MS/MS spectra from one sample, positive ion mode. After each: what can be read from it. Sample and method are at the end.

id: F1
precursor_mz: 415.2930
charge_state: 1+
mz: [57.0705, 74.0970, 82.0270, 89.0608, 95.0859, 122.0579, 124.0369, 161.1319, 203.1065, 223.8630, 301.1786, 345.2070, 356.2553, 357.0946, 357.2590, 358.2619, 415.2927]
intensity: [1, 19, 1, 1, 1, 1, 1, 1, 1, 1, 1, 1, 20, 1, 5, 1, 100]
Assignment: Best ion formula, uncertain: C23H40N2NaO3+. This ion alone may not settle the call. It comes off at 8.2 min.

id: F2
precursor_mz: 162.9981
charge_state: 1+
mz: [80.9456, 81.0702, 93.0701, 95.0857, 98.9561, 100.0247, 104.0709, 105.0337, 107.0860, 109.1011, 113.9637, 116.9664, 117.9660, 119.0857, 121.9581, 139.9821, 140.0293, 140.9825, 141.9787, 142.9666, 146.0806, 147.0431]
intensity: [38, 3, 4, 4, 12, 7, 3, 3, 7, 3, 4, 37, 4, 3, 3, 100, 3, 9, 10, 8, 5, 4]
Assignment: Likely inorganic or metal-containing ion. It comes off at 8.2 min.

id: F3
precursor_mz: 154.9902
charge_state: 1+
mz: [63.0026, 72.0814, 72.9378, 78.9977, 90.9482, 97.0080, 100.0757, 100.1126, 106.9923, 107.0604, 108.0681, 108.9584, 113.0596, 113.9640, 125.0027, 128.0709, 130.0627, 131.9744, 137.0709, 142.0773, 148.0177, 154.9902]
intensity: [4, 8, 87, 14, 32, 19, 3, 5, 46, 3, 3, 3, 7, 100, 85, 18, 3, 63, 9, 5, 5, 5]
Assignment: Likely iron adduct ion: FeC4H7N2O+. It comes off at 8.2 min.

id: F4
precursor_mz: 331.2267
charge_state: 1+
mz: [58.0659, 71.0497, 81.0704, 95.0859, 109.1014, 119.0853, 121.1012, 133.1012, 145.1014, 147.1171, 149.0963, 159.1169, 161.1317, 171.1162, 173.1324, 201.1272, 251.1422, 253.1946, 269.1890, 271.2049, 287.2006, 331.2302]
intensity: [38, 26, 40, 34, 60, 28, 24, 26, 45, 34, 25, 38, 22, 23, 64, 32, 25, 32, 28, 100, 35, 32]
label: [null, "C4H7O+", "C6H9+", "C7H11+", "C8H13+", "C9H11+", null, null, "C11H13+", "C11H15+", "C10H13O+", "C12H15+", null, "C13H15+", "C13H17+", "C14H17O+", null, "C19H25+ loss of C2H6O3", null, null, "C19H27O2+ loss of C2H4O", "C21H31O3+ precursor"]
Assignment: Likely formula C21H30O3 ([M+H]+, ion C21H31O3+). It comes off at 8.2 min.

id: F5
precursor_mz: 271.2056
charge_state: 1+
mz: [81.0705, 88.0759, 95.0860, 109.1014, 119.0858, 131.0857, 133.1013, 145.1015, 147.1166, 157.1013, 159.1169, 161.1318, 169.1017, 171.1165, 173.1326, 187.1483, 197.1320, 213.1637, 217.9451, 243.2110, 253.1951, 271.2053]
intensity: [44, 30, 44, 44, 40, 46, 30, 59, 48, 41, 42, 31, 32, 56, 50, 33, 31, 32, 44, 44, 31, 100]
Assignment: Neutral losses: H2O to 253.1951, CO to 243.2110. Low-mass fragments fit 173.1326 C13H17+, 169.1017 C13H13+, 159.1169 C12H15+, 157.1013 C12H13+, 145.1015 C11H13+, 131.0857 C10H11+, 119.0858 C9H11+, 109.1014 C8H13+, 95.0860 C7H11+, 81.0705 C6H9+. No formula scored well. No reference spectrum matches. It comes off at 8.3 min.

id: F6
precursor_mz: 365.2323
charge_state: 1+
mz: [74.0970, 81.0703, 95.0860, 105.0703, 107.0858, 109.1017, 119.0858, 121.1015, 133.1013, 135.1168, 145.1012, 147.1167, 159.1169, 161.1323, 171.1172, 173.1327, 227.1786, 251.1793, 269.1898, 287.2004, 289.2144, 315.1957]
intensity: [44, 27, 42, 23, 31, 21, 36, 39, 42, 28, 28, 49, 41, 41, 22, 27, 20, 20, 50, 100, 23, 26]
label: [null, "C6H9+", "C7H11+", "C8H9+", "C8H11+", "C8H13+", "C9H11+", null, null, "C10H15+", "C11H13+", "C11H15+", "C12H15+", "C12H17+", "C13H15+", "C13H17+", null, "C19H23+", "C19H25O+ loss of C2H8O4", "C19H27O2+ loss of C2H6O3", null, "C20H27O3+ loss of CH6O2"]
Assignment: Likely formula C21H32O5 ([M+H]+, ion C21H33O5+). It comes off at 8.3 min.

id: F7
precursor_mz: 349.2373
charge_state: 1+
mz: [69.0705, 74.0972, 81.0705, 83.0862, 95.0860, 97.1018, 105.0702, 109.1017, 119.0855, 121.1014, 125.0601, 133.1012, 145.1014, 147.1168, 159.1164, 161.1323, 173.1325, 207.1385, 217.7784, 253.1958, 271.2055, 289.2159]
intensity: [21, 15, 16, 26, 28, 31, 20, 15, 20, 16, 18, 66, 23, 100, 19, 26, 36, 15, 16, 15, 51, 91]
label: ["C5H9+", null, "C6H9+", "C6H11+", "C7H11+", "C7H13+", "C8H9+", "C8H13+", "C9H11+", null, "C7H9O2+", null, "C11H13+", "C11H15+", "C12H15+", "C12H17+", "C13H17+", "C13H19O2+", null, "C19H25+ loss of C2H8O4", "C19H27O+ loss of C2H6O3", "C19H29O2+ loss of C2H4O2"]
Assignment: Likely formula C21H32O4 ([M+H]+, ion C21H33O4+). It comes off at 8.3 min.

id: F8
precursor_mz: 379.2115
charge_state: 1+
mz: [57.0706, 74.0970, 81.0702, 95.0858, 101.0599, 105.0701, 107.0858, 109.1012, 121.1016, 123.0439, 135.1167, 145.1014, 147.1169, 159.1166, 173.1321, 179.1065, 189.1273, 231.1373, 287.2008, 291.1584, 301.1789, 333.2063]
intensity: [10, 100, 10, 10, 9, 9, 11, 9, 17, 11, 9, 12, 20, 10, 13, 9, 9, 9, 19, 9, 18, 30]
label: ["C4H9+", null, "C6H9+", "C7H11+", "C5H9O2+", "C8H9+", "C8H11+", "C8H13+", null, "C7H7O2+", "C10H15+", "C11H13+", "C11H15+", "C12H15+", "C13H17+", "C11H15O2+", "C13H17O+", null, "C19H27O2+ loss of C2H4O4", null, null, "C20H29O4+ loss of CH2O2"]
Assignment: Likely formula C21H30O6 ([M+H]+, ion C21H31O6+). It comes off at 8.3 min.
Possible structures for C21H30O6 [M+H]+ (probability): CC1C2OC(=O)OC2C2C(C)(C)CCCC2(C)C12CCC1(COC(=O)C1)O2, p=0.06; COC1CC2(CCC3(O2)C(C)CC2OC(=O)C4(C)CCCC3(C)C24)C(=O)O1, p=0.04; other, p=0.90

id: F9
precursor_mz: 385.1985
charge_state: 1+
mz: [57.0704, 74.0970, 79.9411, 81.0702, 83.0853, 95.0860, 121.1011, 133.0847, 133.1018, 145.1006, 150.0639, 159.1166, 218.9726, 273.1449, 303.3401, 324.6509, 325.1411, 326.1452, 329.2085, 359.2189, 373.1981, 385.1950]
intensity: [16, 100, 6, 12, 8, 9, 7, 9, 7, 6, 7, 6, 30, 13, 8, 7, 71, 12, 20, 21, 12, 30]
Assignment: Ion formula C21H30NaO5+; adduct and structure open. This scan alone may not settle the call. It comes off at 8.3 min.

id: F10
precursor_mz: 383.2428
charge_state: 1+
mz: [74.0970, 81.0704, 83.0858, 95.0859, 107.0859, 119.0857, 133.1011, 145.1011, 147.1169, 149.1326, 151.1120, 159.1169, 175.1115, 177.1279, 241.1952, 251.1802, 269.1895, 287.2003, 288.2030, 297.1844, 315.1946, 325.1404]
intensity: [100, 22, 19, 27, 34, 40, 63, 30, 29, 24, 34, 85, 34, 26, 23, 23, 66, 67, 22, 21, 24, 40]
label: [null, "C6H9+", "C6H11+", "C7H11+", "C8H11+", "C9H11+", null, "C11H13+", "C11H15+", "C11H17+", "C10H15O+", "C12H15+", "C12H15O+", "C12H17O+", "C18H25+", "C19H23+", null, "C19H27O2+ loss of C2H8O4", null, null, null, null]
Assignment: Best ion formula, uncertain: C21H35O6+. It comes off at 8.3 min.

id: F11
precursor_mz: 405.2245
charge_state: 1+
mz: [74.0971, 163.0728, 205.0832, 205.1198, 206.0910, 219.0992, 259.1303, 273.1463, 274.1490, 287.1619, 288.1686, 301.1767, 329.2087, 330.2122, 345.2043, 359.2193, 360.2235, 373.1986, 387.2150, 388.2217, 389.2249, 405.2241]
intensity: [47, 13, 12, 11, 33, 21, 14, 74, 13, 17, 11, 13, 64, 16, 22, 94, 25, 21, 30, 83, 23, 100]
label: [null, "C8H12NaO2+", "C10H14NaO3+", "C11H18NaO2+", null, "C11H16NaO3+", "C14H20NaO3+", "C15H22NaO3+", null, "C16H24NaO3+", null, null, "C19H30NaO3+ loss of C2H4O3", null, "C19H30NaO4+ loss of C2H4O2", "C20H32NaO4+ loss of CH2O2", null, "C20H30NaO5+ loss of CH4O", "C21H32NaO5+ loss of H2O", "C21H33NaO5+•", null, "C21H34NaO6+ precursor"]
Assignment: Likely formula C21H34O6 ([M+Na]+, ion C21H34NaO6+). It comes off at 8.3 min.

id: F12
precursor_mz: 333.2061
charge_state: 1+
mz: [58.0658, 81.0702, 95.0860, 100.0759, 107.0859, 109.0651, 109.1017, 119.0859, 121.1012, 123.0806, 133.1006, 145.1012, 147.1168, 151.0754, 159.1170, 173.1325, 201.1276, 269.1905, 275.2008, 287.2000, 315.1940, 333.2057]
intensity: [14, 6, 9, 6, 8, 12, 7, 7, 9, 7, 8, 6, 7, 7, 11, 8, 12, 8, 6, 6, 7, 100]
label: [null, "C6H9+", "C7H11+", null, "C8H11+", "C7H9O+", "C8H13+", "C9H11+", null, "C8H11O+", null, "C11H13+", "C11H15+", "C9H11O2+", "C12H15+", "C13H17+", "C14H17O+", "C19H25O+ loss of CH2O2 + H2O", "C18H27O2+ loss of C2H2O2", null, null, "C20H29O4+ precursor"]
Assignment: Ion formula C20H29O4+; adduct and structure open. It comes off at 8.3 min.

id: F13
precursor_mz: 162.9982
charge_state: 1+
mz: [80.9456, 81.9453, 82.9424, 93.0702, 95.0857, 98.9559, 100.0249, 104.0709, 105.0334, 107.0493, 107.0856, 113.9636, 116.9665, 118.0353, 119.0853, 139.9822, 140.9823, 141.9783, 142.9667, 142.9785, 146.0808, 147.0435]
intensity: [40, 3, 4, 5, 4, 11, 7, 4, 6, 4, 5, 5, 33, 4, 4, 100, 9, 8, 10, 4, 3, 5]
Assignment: Likely inorganic or metal-containing ion. It comes off at 8.3 min.

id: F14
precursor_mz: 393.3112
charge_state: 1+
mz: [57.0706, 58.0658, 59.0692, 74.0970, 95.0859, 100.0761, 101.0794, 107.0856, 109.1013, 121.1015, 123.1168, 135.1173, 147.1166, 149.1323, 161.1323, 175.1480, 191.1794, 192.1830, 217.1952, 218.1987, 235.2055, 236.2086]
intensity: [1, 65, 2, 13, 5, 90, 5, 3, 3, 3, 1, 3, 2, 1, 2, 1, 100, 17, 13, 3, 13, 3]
label: [null, "C3H8N+", null, "C4H12N+", "C7H11+", "C5H10NO+", null, null, null, null, null, null, null, null, null, null, "C14H23+", null, "C16H25+", null, "C16H27O+", null]
Assignment: Best ion formula, uncertain: C23H41N2O3+. It comes off at 8.3 min.

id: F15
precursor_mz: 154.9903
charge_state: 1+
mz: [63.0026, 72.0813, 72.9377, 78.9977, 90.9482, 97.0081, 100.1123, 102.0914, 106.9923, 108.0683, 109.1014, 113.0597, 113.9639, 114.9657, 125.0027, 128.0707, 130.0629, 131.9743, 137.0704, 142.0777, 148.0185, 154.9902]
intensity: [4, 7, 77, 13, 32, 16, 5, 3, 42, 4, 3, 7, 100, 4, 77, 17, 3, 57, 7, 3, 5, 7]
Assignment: Likely iron adduct ion: FeC4H7N2O+. It comes off at 8.3 min.

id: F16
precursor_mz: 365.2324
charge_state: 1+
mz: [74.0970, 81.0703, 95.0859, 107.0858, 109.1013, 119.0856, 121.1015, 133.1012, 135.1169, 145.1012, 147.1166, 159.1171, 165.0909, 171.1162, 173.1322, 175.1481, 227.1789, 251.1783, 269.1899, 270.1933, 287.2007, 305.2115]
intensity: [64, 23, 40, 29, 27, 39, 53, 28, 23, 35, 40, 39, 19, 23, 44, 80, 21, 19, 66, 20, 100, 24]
label: [null, "C6H9+", "C7H11+", "C8H11+", "C8H13+", "C9H11+", null, null, "C10H15+", "C11H13+", "C11H15+", "C12H15+", "C10H13O2+", "C13H15+", "C13H17+", "C13H19+", "C17H23+", null, "C19H25O+ loss of C2H8O4", null, "C19H27O2+ loss of C2H6O3", "C19H29O3+ loss of C2H4O2"]
Assignment: Likely formula C21H32O5 ([M+H]+, ion C21H33O5+). It comes off at 8.4 min.

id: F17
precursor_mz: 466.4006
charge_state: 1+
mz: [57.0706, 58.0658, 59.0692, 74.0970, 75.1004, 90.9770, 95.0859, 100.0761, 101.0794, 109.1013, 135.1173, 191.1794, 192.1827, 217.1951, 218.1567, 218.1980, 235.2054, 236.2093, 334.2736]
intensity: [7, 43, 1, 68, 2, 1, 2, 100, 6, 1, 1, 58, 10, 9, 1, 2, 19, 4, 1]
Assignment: Ranked ion formulas (unconfirmed): C27H52N3O3+ (60% of fragment height). The first would be C27H51N3O3 as [M+H]+. Under C27H52N3O3+: fragment formulas: 235.2054 C16H27O+, 217.1951 C16H25+, 191.1794 C14H23+, 100.0761 C5H10NO+, 74.0970 C4H12N+, 58.0658 C3H8N+, 57.0706 C4H9+. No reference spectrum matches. It comes off at 8.4 min.

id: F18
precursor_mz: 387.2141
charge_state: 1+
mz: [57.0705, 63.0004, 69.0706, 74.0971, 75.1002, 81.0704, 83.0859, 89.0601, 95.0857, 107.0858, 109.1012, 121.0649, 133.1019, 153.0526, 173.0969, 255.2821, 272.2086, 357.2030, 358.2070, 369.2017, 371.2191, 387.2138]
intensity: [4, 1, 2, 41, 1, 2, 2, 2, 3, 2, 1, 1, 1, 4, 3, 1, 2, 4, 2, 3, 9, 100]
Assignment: Likely formula C21H32O5 ([M+Na]+, ion C21H32NaO5+). It comes off at 8.4 min.

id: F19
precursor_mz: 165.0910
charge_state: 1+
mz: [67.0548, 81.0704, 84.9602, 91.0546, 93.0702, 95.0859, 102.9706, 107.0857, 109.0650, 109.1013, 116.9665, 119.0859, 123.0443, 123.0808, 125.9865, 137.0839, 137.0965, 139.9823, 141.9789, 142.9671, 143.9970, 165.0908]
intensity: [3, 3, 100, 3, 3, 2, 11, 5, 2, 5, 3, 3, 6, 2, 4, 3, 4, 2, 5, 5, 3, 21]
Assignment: Ion formula C10H13O2+; adduct and structure open. Some main peaks are unassigned, so the spectrum may be mixed. It comes off at 8.4 min.

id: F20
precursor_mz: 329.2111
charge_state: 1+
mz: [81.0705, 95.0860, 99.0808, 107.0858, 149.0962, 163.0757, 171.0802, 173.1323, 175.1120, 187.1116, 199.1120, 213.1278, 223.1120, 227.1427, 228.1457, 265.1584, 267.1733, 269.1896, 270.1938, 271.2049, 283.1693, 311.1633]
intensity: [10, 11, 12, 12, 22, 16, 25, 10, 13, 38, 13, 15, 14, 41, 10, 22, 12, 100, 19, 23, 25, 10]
label: ["C6H9+", "C7H11+", "C6H11O+", "C8H11+", "C10H13O+", "C10H11O2+", "C12H11O+", "C13H17+", "C12H15O+", "C13H15O+", "C14H15O+", "C15H17O+", null, "C16H19O+", null, "C19H21O+ loss of C2H8O2", null, "C19H25O+ loss of C2H4O2", null, null, "C19H23O2+ loss of C2H6O", null]
Assignment: Likely formula C21H28O3 ([M+H]+, ion C21H29O3+). It comes off at 8.4 min.
Possible structures for C21H28O3 [M+H]+ (probability): methyl 7-oxodehydroabietate, COC(=O)C1(C)CCCC2(C)c3ccc(C(C)C)cc3C(=O)CC12, p=0.26; COC(=O)C1(C)CCCC2(C)c3cc(O)c(C(C)C)cc3C=CC12, p=0.09; other, p=0.65

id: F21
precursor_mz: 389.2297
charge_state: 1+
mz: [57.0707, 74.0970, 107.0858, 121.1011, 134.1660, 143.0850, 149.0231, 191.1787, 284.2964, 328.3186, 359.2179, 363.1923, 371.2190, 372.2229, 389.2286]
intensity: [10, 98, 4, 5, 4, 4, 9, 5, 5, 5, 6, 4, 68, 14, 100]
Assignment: Ion formula C21H34NaO5+; adduct and structure open. This ion alone may not settle the call. It comes off at 8.4 min.

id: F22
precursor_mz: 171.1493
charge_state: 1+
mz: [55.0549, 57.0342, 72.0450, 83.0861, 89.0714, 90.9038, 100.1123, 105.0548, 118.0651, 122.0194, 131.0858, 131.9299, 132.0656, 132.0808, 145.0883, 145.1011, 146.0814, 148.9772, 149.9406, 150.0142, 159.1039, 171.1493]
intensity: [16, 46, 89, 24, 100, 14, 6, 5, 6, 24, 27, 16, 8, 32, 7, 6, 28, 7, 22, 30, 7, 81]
label: ["C4H7+", "C3H5O+", "C3H6NO+ loss of C6H13N", "C6H11+ loss of C3H8N2O", "C3H9N2O+ loss of C6H10", null, "C6H14N+ loss of C3H5NO", null, null, null, null, null, null, null, null, null, null, null, null, null, null, "C9H19N2O+ precursor"]
Assignment: Likely formula C9H18N2O ([M+H]+, ion C9H19N2O+). It comes off at 8.4 min.

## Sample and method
Source given for the study: environmental samples
Mass spectrometer: Q Exactive HF
Preparation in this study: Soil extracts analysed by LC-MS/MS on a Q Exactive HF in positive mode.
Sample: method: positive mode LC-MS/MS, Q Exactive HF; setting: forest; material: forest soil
Study: Tuebingen Forest Soil Meta-Metabolome
Tags: Soil, Meta-Metabolome
